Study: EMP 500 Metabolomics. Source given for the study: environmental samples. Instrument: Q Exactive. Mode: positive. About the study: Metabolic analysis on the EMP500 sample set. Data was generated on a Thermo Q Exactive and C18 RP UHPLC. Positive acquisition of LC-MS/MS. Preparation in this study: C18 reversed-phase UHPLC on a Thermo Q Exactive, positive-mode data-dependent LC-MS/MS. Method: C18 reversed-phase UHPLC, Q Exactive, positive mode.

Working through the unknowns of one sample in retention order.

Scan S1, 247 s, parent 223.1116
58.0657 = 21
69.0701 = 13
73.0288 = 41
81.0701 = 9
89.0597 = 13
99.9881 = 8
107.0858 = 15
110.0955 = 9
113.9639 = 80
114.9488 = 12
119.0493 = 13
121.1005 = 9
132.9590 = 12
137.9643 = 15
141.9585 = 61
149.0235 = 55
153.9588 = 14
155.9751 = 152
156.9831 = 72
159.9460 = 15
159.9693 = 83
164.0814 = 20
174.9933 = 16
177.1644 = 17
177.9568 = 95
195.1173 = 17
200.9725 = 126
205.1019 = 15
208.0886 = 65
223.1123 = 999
Best ion formula, uncertain: C11H20NaOS+. This ion alone may not settle the call.

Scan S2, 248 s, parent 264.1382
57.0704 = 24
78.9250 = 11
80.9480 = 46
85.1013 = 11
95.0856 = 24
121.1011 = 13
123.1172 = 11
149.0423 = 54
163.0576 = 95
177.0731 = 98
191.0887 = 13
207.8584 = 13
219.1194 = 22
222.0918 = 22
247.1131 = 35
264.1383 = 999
Neutral losses: NH3 to 247.1131, C3H6 to 222.0918. Small ions: 123.1172 C9H15+, 95.0856 C7H11+, 85.1013 C6H13+, 57.0704 C4H9+. No formula scored well. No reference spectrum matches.

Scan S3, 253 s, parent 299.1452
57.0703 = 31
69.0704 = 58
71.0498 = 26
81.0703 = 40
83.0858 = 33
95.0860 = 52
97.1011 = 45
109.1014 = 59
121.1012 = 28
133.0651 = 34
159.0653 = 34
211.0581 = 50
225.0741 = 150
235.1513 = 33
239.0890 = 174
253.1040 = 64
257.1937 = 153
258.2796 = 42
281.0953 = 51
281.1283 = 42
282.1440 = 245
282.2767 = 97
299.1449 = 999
Neutral losses: C2H6O to 253.1040. Small ions: 121.1012 C9H13+, 109.1014 C8H13+, 97.1011 C7H13+, 95.0860 C7H11+, 83.0858 C6H11+, 81.0703 C6H9+, 71.0498 C4H7O+, 69.0704 C5H9+, 57.0703 C4H9+. No formula scored well. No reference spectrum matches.

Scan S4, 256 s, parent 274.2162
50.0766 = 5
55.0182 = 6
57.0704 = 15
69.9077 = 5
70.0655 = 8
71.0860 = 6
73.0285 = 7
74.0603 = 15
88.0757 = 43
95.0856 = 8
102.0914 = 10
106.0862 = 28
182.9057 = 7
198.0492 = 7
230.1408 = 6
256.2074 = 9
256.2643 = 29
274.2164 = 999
Best ion formula, uncertain: C18H28NO+.
Annotated peaks: 274.2164: C18H28NO+ (precursor) | 256.2074: C18H26N+ (H2O lost) | 102.0914: C5H12NO+ | 95.0856: C7H11+ | 88.0757: C4H10NO+ | 74.0603: C3H8NO+ | 71.0860: C5H11+ | 70.0655: C4H8N+ | 57.0704: C4H9+ | 55.0182: C3H3O+

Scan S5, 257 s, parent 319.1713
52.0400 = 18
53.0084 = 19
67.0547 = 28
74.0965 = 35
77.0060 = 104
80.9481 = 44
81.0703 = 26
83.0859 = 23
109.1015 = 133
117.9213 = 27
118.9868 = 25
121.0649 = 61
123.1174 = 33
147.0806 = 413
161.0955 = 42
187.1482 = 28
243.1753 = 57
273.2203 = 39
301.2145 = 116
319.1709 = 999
Small ions: 123.1174 C9H15+, 109.1015 C8H13+, 83.0859 C6H11+, 81.0703 C6H9+, 74.0965 C4H12N+, 67.0547 C5H7+. No formula scored well. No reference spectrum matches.

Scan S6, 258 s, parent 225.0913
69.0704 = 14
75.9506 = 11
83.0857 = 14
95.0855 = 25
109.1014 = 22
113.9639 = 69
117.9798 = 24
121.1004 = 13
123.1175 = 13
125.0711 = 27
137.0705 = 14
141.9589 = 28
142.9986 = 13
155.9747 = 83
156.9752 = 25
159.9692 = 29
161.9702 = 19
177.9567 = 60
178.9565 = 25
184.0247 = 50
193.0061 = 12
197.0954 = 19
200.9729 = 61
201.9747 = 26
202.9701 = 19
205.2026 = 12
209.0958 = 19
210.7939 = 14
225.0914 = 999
Small ions: 83.0857 C6H11+, 69.0704 C5H9+. No formula scored well. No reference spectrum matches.

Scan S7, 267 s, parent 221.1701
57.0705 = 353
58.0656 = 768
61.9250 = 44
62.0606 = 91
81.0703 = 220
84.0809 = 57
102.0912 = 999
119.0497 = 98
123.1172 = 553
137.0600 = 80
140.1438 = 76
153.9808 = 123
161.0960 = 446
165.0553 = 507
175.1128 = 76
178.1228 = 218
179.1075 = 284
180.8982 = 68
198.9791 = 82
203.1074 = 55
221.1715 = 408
Small ions: 62.0606 C2H8NO+, 58.0656 C3H8N+, 57.0705 C4H9+. No formula scored well. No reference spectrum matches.

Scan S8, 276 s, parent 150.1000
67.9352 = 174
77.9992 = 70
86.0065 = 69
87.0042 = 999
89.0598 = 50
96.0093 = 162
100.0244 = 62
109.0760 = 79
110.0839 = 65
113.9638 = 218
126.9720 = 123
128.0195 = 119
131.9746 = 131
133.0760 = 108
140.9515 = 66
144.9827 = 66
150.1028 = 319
Ion C8H12N3+, likely [M+H]+ of C8H11N3; structure open. Some main peaks are unassigned, so the spectrum may be mixed.
